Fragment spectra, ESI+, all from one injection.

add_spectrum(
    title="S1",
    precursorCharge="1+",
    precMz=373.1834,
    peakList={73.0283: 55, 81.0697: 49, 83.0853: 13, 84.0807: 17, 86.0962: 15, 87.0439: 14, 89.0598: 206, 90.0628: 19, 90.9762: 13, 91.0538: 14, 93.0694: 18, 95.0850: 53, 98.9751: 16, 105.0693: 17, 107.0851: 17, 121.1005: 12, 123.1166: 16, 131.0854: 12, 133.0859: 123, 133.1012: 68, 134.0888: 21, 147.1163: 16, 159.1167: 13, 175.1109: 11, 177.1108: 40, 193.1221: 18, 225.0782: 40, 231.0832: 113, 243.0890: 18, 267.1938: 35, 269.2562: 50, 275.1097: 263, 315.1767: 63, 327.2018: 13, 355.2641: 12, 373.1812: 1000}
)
Fragments with one fitting formula: 147.1163 C11H15+, 123.1166 C9H15+, 107.0851 C8H11+, 105.0693 C8H9+, 95.0850 C7H11+, 93.0694 C7H9+, 91.0538 C7H7+, 89.0598 C4H9O2+, 87.0439 C4H7O2+, 86.0962 C5H12N+, 84.0807 C5H10N+, 81.0697 C6H9+, 73.0283 C3H5O2+. Ranked ion formulas (unconfirmed): C16H30NaO8+ 0.16. RT 260 s.

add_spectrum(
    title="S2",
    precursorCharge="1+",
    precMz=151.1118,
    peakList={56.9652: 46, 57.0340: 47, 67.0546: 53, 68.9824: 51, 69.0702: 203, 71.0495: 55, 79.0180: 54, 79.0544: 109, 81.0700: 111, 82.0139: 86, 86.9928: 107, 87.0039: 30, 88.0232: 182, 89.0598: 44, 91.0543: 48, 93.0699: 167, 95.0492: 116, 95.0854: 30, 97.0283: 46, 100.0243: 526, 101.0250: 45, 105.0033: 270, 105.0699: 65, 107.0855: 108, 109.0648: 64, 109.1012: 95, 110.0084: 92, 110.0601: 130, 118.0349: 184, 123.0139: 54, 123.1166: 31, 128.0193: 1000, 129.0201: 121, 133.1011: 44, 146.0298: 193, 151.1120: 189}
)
Ion formula C10H15O+; adduct and structure open. A better scan would help confirm this. Much of the strong signal is not assigned to this ion. RT 261 s.

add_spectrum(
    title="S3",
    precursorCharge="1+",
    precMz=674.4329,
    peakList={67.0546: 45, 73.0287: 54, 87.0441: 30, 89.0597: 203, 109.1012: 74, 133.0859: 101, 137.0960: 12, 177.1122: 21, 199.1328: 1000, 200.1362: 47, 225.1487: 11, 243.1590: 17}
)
Ion C31H64NO14+, likely [M+NH4]+ of C31H60O14; structure open. RT 262 s.
Annotated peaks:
67.0546 C5H7+
73.0287 C3H5O2+
89.0597 C4H9O2+
109.1012 C8H13+
199.1328 C11H19O3+

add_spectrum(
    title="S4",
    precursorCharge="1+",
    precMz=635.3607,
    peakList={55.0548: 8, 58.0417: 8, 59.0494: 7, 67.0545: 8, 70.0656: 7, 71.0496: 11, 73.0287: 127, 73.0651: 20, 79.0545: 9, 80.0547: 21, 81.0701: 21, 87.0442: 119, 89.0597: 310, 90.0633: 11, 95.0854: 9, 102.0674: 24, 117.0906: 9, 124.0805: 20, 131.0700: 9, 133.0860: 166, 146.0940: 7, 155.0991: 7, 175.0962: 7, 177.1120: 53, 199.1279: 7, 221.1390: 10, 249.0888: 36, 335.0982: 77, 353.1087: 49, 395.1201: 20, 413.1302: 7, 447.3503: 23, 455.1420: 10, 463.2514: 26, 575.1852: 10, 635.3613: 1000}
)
Fragments with one fitting formula: 89.0597 C4H9O2+, 87.0442 C4H7O2+, 81.0701 C6H9+, 73.0651 C4H9O+, 73.0287 C3H5O2+. Ranked ion formulas (unconfirmed): C31H55O13+ 0.10. RT 259 s.

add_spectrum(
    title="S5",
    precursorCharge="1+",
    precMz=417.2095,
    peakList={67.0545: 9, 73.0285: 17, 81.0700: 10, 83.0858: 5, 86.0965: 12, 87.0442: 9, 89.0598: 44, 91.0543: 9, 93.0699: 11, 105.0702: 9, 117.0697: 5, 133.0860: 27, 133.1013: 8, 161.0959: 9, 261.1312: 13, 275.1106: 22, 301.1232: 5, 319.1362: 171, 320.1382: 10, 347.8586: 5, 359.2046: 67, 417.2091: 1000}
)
Ion C18H34NaO9+, likely [M+Na]+ of C18H34O9; structure open. RT 262 s.
Annotated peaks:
67.0545 C5H7+
73.0285 C3H5O2+
81.0700 C6H9+
87.0442 C4H7O2+
89.0598 C4H9O2+
91.0543 C7H7+
93.0699 C7H9+
105.0702 C8H9+
161.0959 C11H13O+
261.1312 C10H22NaO6+
275.1106 C10H20NaO7+
319.1362 C12H24NaO8+
417.2091 C18H34NaO9+ precursor
Candidates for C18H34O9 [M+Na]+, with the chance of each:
10% CCCCCC(=O)OCCOCCOCCOCCOCCOCC(=O)O
90% other

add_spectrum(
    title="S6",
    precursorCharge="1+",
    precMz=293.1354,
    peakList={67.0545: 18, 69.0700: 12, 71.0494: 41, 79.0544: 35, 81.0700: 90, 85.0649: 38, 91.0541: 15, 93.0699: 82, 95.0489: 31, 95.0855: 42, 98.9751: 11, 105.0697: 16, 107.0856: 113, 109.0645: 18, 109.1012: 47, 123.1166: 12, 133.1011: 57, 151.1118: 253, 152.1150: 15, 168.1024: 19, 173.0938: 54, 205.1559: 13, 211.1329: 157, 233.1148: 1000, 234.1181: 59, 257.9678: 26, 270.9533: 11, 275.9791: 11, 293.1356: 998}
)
Best ion formula, uncertain: C14H22NaO5+. RT 259 s.
Annotated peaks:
71.0494 C4H7O+
81.0700 C6H9+
93.0699 C7H9+
95.0855 C7H11+
107.0856 C8H11+
109.1012 C8H13+
151.1118 C10H15O+
173.0938 C10H14NaO+
211.1329 C12H19O3+
233.1148 C12H18NaO3+
293.1356 C14H22NaO5+ precursor

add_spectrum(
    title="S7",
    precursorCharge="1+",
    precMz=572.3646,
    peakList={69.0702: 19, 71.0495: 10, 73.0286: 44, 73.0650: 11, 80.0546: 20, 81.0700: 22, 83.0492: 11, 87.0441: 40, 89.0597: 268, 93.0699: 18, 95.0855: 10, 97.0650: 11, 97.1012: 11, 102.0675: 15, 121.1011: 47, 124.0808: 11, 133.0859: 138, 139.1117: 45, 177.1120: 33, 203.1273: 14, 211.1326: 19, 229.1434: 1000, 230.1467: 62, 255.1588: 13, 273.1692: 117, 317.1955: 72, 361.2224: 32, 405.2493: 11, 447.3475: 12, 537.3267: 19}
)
Tentatively O=C(CCCCCCCCC(=O)OCCOCCOCCOCCO)OCCOCCOCCOCCO (C26H50O12, [M+NH4]+). RT 258 s.
Annotated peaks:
73.0286 C3H5O2+
87.0441 C4H7O2+
89.0597 C4H9O2+
121.1011 C9H13+
139.1117 C9H15O+
229.1434 C12H21O4+
273.1692 C14H25O5+
Candidates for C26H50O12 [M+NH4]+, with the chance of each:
66% O=C(CCCCCCCCC(=O)OCCOCCOCCOCCO)OCCOCCOCCOCCO
34% other

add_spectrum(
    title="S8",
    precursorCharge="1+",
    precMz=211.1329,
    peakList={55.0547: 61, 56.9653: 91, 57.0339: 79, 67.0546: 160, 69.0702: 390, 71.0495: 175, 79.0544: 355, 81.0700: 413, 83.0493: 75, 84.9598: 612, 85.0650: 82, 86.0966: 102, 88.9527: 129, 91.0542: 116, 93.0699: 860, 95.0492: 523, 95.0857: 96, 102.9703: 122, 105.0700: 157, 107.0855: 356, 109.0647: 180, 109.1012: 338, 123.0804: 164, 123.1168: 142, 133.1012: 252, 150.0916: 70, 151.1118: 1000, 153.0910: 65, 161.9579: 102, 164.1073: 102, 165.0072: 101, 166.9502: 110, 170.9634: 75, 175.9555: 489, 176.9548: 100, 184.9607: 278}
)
Precursor loses C2H4O2 to 151.1118. Fragments with one fitting formula: 164.1073 C10H14NO+, 151.1118 C10H15O+, 150.0916 C9H12NO+, 123.1168 C9H15+, 123.0804 C8H11O+, 109.1012 C8H13+, 109.0647 C7H9O+, 107.0855 C8H11+, 105.0700 C8H9+, 95.0857 C7H11+, 95.0492 C6H7O+, 93.0699 C7H9+, 91.0542 C7H7+, 86.0966 C5H12N+, 85.0650 C5H9O+, 83.0493 C5H7O+, 81.0700 C6H9+, 79.0544 C6H7+, 71.0495 C4H7O+, 69.0702 C5H9+, 67.0546 C5H7+, 57.0339 C3H5O+, 55.0547 C4H7+. RT 261 s.

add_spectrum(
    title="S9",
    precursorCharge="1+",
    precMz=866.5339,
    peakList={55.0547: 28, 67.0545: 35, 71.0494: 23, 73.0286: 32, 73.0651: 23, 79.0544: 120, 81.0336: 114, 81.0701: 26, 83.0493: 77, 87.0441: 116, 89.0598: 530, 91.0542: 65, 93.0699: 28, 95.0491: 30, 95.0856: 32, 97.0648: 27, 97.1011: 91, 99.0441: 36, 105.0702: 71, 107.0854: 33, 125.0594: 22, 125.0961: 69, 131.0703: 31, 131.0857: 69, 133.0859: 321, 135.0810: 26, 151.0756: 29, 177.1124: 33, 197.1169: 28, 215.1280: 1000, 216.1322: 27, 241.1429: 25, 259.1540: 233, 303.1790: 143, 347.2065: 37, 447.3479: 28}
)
Ion C39H80NO19+, likely [M+NH4]+ of C39H76O19; structure open. A better scan would help confirm this. RT 259 s.
Annotated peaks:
79.0544 C6H7+
81.0336 C5H5O+
83.0493 C5H7O+
87.0441 C4H7O2+
89.0598 C4H9O2+
91.0542 C7H7+
97.1011 C7H13+
105.0702 C8H9+
125.0961 C8H13O+
131.0857 C10H11+
215.1280 C11H19O4+
259.1540 C13H23O5+
303.1790 C15H27O6+
Candidates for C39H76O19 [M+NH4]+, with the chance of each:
17% O=C(O)CCCCCCCC(=O)OCCOCCOCCOCCOCCOCCOCCOCCOCCOCCOCCOCCOCCOCCOCCO (in silico)
83% other

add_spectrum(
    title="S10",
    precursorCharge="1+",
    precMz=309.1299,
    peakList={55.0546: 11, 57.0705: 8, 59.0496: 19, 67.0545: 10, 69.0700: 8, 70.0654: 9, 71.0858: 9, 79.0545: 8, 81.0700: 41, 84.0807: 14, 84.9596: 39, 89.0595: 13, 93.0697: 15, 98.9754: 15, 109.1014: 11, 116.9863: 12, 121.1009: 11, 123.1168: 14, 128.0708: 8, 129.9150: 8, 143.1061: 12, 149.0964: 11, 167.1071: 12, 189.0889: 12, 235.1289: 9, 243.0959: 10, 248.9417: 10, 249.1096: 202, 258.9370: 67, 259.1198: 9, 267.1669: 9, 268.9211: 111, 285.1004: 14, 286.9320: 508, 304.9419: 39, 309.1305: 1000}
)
Ion C14H22NaO6+, likely [M+Na]+ of C14H22O6; structure open. RT 257 s.

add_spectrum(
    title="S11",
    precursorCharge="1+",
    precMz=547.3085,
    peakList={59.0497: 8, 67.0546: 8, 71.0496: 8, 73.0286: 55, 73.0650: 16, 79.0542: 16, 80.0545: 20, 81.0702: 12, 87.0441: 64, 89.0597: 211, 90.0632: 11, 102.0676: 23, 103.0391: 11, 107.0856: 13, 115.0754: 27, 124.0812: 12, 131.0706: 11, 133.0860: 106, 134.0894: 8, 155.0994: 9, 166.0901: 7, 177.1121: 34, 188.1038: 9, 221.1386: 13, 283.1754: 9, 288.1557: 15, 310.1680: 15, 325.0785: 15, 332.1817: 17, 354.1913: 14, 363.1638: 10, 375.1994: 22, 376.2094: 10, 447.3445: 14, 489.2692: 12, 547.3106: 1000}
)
Fragments with one fitting formula: 131.0706 C6H11O3+, 115.0754 C6H11O2+, 107.0856 C8H11+, 103.0391 C4H7O3+, 89.0597 C4H9O2+, 87.0441 C4H7O2+, 81.0702 C6H9+, 79.0542 C6H7+, 73.0650 C4H9O+, 73.0286 C3H5O2+. RT 257 s.

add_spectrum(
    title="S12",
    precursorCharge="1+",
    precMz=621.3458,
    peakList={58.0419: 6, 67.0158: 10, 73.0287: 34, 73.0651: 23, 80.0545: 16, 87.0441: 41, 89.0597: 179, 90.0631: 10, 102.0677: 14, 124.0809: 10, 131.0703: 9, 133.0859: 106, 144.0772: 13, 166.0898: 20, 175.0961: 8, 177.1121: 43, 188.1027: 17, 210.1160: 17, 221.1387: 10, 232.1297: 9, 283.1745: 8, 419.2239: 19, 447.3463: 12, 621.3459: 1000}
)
Best ion formula, uncertain: C28H54NaO13+. This ion alone may not settle the call. RT 260 s.
Annotated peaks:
67.0158 C2H4NaO+
73.0287 C3H5O2+
73.0651 C4H9O+
87.0441 C4H7O2+
89.0597 C4H9O2+
131.0703 C6H11O3+
175.0961 C8H15O4+
177.1121 C8H17O4+
221.1387 C10H21O5+
283.1745 C12H27O7+
419.2239 C18H36NaO9+
447.3463 C26H48NaO4+
621.3459 C28H54NaO13+ precursor

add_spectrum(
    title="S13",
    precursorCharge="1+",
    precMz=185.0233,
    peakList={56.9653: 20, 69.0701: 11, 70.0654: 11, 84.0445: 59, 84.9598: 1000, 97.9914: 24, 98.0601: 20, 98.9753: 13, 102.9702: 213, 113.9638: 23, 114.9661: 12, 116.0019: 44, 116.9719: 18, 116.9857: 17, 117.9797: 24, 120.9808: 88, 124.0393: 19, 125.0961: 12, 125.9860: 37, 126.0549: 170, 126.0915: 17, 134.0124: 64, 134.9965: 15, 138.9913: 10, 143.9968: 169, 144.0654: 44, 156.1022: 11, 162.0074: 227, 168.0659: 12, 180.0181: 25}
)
Reads as calcium adduct ion (CaC5H9N2O3+). RT 257 s.

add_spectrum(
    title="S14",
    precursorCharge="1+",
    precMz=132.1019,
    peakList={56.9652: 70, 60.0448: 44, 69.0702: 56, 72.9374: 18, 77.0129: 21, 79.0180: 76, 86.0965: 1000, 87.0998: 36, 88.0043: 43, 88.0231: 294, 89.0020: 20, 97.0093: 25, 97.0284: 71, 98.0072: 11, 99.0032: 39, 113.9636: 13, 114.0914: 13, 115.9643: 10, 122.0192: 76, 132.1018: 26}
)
Tentatively Leucine, CC(C)CC(N)C(=O)O or a related isomer (C6H13NO2, [M+H]+). Class: Carboxylic acids and derivatives. RT 260 s.
Annotated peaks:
60.0448 C2H6NO+
69.0702 C5H9+
86.0965 C5H12N+
132.1018 C6H14NO2+ precursor
Candidates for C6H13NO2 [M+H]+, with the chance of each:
50% Leucine, CC(C)CC(N)C(=O)O
8% Isoleucine, CCC(C)C(N)C(=O)O
3% Norleucine, CCCCC(N)C(=O)O
39% other

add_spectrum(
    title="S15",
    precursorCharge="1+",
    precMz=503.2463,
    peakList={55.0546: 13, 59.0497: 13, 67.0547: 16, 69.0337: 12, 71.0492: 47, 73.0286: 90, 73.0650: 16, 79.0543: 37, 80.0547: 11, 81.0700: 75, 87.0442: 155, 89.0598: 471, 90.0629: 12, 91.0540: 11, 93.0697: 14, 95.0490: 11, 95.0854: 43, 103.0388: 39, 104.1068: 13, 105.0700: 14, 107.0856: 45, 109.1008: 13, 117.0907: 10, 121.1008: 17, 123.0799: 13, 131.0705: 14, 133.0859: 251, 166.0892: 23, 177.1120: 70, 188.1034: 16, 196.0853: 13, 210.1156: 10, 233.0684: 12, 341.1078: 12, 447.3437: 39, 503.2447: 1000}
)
Ion C22H40NaO11+, likely [M+Na]+ of C22H40O11; structure open. This ion alone may not settle the call. RT 258 s.
Annotated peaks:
71.0492 C4H7O+
73.0286 C3H5O2+
79.0543 C6H7+
81.0700 C6H9+
87.0442 C4H7O2+
89.0598 C4H9O2+
95.0854 C7H11+
103.0388 C4H7O3+
107.0856 C8H11+
177.1120 C8H17O4+
503.2447 C22H40NaO11+ precursor

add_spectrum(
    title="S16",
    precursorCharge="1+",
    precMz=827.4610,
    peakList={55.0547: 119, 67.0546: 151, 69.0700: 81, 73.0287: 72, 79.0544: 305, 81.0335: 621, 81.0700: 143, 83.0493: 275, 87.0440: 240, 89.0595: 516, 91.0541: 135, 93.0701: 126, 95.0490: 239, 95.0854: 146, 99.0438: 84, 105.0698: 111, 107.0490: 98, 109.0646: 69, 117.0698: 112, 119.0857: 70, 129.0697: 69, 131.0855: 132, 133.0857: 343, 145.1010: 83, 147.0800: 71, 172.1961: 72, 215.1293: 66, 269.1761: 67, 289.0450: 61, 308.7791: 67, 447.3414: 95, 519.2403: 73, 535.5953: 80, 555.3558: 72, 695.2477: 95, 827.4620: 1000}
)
Ion C37H72NaO18+, likely [M+Na]+ of C37H72O18; structure open. This ion alone may not settle the call. RT 256 s.
Annotated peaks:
55.0547 C4H7+
67.0546 C5H7+
69.0700 C5H9+
73.0287 C3H5O2+
79.0544 C6H7+
81.0335 C5H5O+
81.0700 C6H9+
83.0493 C5H7O+
87.0440 C4H7O2+
89.0595 C4H9O2+
91.0541 C7H7+
93.0701 C7H9+
95.0490 C6H7O+
95.0854 C7H11+
99.0438 C5H7O2+
105.0698 C8H9+
107.0490 C7H7O+
109.0646 C7H9O+
117.0698 C9H9+
119.0857 C9H11+
129.0697 C10H9+
131.0855 C10H11+
145.1010 C11H13+
147.0800 C10H11O+
269.1761 C15H25O4+
519.2403 C22H40NaO12+
827.4620 C37H72NaO18+ precursor

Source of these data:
Organism or sample type: Homo sapiens
MS platform: Q Exactive
Study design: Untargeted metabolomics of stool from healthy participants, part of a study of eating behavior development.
Extract: ethanol-water (9:1)
Method: C18 RP-UHPLC, Q Exactive, positive mode
Clinical group: healthy
Material: stool
Project: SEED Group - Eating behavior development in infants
